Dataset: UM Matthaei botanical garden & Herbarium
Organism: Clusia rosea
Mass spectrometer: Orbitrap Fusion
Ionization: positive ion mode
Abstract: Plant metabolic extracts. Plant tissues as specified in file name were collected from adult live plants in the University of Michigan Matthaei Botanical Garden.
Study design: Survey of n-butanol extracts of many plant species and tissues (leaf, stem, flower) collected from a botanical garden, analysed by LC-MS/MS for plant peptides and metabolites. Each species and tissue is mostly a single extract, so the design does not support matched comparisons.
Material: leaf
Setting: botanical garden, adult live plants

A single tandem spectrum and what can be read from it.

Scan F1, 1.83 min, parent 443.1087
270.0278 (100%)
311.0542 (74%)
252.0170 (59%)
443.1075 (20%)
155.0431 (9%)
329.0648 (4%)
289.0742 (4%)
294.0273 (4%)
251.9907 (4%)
Formula candidates: C21H19N2O9+, score 0.63. The first would be C21H18N2O9 as [M+H]+. Assuming C21H19N2O9+: fragment formulas: 329.0648 C17H13O7+, 311.0542 C17H11O6+.
